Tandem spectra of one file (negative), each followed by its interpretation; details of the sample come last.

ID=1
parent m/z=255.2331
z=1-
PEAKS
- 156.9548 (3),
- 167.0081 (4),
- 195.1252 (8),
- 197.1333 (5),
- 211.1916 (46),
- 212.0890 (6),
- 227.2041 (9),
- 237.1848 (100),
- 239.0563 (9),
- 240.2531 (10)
Best ion formula, uncertain: C16H31O2-. Some main peaks are unassigned, so the spectrum may be mixed. tR 5005 s. CE 35.

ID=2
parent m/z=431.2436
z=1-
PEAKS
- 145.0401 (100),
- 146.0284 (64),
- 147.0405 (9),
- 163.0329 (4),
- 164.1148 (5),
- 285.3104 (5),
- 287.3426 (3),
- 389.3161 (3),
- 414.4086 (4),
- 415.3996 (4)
Best ion formula, uncertain: C25H35O6-. This ion alone may not settle the call. Some main peaks are unassigned, so the spectrum may be mixed. tR 5005 s. CE 35.

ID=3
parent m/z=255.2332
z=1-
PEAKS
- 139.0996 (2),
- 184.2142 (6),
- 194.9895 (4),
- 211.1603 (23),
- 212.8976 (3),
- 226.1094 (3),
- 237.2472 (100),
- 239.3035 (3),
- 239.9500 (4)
Best ion formula, uncertain: C16H31O2-. This scan alone may not settle the call. Some main peaks are unassigned, so the spectrum may be mixed. tR 5007 s. CE 35.

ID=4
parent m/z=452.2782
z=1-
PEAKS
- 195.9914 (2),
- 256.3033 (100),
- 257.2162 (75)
Composition C21H43NO7P-; not identified further. This scan alone may not settle the call. tR 5008 s. CE 35.

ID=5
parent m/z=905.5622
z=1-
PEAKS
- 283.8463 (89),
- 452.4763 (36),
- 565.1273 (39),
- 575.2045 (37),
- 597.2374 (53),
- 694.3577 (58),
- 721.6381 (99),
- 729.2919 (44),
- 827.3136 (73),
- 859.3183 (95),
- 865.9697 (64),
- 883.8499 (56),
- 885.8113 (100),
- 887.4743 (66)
Composition C42H87N2O14P2-; not identified further. This ion alone may not settle the call. Some main peaks are unassigned, so the spectrum may be mixed. tR 5010 s. CE 35.

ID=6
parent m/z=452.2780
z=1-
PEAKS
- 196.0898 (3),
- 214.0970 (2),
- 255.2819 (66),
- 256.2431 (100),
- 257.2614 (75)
Best ion formula, uncertain: C21H43NO7P-. tR 5011 s. CE 35.

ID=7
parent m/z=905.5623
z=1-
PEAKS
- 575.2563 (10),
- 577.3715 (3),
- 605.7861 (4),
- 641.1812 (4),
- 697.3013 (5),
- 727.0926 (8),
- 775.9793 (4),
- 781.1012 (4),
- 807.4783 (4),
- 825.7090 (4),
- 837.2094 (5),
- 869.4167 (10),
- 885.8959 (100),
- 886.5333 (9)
Composition C42H87N2O14P2-; not identified further. This ion alone may not settle the call. Some main peaks are unassigned, so the spectrum may be mixed. tR 5013 s. CE 35.

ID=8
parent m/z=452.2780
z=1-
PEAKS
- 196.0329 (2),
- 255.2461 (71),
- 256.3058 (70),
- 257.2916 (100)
Best ion formula, uncertain: C21H43NO7P-. This scan alone may not settle the call. tR 5013 s. CE 35.

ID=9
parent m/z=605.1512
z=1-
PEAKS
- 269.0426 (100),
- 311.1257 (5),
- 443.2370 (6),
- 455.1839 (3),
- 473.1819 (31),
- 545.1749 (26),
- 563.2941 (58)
Composition C28H29O15-; not identified further. This scan alone may not settle the call. Some main peaks are unassigned, so the spectrum may be mixed. tR 5014 s. CE 35.

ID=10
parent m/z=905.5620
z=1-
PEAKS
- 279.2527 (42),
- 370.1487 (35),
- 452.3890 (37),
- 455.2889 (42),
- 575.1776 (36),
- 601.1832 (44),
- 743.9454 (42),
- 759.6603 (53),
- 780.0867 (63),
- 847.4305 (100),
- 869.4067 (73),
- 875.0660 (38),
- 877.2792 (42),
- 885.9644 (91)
Composition C42H87N2O14P2-; not identified further. This ion alone may not settle the call. Some main peaks are unassigned, so the spectrum may be mixed. tR 5015 s. CE 35.

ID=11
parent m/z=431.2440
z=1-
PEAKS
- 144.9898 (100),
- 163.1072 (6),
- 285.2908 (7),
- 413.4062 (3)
Composition C25H35O6-; not identified further. This scan alone may not settle the call. Some main peaks are unassigned, so the spectrum may be mixed. tR 5016 s. CE 35.

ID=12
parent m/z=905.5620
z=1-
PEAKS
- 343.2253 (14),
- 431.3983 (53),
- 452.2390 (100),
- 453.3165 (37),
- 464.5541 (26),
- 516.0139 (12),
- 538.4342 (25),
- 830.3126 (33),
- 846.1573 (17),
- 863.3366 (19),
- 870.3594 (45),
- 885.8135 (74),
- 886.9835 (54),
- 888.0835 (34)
Composition C42H87N2O14P2-; not identified further. This ion alone may not settle the call. Some main peaks are unassigned, so the spectrum may be mixed. tR 5016 s. CE 35.

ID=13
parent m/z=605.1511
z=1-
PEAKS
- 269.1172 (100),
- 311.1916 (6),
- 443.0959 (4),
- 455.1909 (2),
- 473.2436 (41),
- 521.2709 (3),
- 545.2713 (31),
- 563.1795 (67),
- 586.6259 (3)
Composition C28H29O15-; not identified further. This scan alone may not settle the call. Some main peaks are unassigned, so the spectrum may be mixed. tR 5017 s. CE 35.

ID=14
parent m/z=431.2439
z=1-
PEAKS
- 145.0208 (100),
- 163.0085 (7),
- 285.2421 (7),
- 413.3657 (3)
Composition C25H35O6-; not identified further. This scan alone may not settle the call. Some main peaks are unassigned, so the spectrum may be mixed. tR 5018 s. CE 35.

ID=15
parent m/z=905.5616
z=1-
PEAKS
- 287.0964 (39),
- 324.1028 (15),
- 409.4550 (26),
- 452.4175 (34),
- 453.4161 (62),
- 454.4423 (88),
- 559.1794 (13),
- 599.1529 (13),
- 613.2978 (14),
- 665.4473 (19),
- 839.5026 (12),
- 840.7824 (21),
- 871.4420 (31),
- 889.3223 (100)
Composition C42H87N2O14P2-; not identified further. This ion alone may not settle the call. tR 5020 s. CE 35.

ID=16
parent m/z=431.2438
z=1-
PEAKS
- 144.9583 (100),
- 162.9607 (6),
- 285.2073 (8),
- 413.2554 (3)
Composition C25H35O6-; not identified further. This scan alone may not settle the call. Some main peaks are unassigned, so the spectrum may be mixed. tR 5021 s. CE 35.

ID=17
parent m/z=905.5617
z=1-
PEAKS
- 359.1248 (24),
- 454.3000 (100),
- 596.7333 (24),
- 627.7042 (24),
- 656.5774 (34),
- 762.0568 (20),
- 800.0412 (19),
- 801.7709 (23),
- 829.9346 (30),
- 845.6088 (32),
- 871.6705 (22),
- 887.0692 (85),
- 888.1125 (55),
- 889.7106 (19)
Composition C42H87N2O14P2-; not identified further. This ion alone may not settle the call. Some main peaks are unassigned, so the spectrum may be mixed. tR 5021 s. CE 35.

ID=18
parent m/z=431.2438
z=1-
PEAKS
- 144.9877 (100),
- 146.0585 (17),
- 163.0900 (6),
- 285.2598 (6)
Composition C25H35O6-; not identified further. This scan alone may not settle the call. Some main peaks are unassigned, so the spectrum may be mixed. tR 5022 s. CE 35.

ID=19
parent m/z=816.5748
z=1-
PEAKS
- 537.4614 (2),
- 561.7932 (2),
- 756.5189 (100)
Best ion formula, uncertain: C44H83NO10P-. tR 5022 s. CE 35.
Peak assignments: 756.5189 C41H75NO9P-

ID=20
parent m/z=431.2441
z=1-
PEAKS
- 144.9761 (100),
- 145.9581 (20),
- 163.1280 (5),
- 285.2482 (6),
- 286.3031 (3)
Composition C25H35O6-; not identified further. This scan alone may not settle the call. Some main peaks are unassigned, so the spectrum may be mixed. tR 5024 s. CE 35.

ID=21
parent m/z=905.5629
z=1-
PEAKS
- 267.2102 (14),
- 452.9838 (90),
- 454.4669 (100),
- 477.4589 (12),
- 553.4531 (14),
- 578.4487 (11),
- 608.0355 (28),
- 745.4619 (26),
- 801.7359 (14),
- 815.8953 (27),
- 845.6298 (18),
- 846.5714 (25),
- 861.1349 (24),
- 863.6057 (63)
Best ion formula, uncertain: C42H87N2O14P2-. This ion alone may not settle the call. tR 5025 s. CE 35.

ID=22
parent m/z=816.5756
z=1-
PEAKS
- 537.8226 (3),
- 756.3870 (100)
Composition C44H83NO10P-; not identified further. Some main peaks are unassigned, so the spectrum may be mixed. tR 5025 s. CE 35.

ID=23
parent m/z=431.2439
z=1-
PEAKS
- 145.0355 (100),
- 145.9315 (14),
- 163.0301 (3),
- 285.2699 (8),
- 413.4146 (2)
Composition C25H35O6-; not identified further. This scan alone may not settle the call. Some main peaks are unassigned, so the spectrum may be mixed. tR 5027 s. CE 35.

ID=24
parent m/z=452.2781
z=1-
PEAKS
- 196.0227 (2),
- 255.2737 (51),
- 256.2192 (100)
Best ion formula, uncertain: C21H43NO7P-. Confidence 0.83. tR 5029 s. CE 35.

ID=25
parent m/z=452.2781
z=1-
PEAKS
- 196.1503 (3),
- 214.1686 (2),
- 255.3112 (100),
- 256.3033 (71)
Best ion formula, uncertain: C21H43NO7P-. This scan alone may not settle the call. Some main peaks are unassigned, so the spectrum may be mixed. tR 5032 s. CE 35.

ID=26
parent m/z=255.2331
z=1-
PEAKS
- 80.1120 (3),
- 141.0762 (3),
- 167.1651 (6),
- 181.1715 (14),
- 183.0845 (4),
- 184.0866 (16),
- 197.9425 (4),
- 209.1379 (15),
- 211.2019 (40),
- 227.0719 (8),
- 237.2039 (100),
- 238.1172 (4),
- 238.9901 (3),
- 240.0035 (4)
Best ion formula, uncertain: C16H31O2-. Some main peaks are unassigned, so the spectrum may be mixed. tR 5032 s. CE 35.

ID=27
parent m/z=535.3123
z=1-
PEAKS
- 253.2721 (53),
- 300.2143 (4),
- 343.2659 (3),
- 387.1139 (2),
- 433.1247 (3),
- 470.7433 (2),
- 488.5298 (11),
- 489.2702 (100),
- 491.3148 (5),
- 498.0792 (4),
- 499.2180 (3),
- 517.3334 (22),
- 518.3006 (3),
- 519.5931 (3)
Best ion formula, uncertain: C26H47O11-. Confidence 0.57. tR 5033 s. CE 35.
Peak assignments: 489.2702 C24H41O10-

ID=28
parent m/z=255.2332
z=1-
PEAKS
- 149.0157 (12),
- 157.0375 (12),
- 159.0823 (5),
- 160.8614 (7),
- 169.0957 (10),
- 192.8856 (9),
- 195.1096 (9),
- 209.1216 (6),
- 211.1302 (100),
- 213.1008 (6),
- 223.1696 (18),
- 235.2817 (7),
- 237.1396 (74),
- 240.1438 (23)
Best ion formula, uncertain: C16H31O2-. Some main peaks are unassigned, so the spectrum may be mixed. tR 5038 s. CE 35.

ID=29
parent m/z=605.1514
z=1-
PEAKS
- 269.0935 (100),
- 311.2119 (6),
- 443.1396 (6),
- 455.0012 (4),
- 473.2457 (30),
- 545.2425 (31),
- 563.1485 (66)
Composition C28H29O15-; not identified further. This scan alone may not settle the call. Some main peaks are unassigned, so the spectrum may be mixed. tR 5044 s. CE 35.

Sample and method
Listed for the study as a whole: Petroselinum crispum, blank sample
Instrument: LTQ-FT (Thermo Fisher Scientific)
Sample metadata: cultivar: Paramount; treatment: greenhouse grown, 34S labeled; organism: Petroselinum crispum; tissue: shoot
Title: LC-MS analysis of parsley
Repository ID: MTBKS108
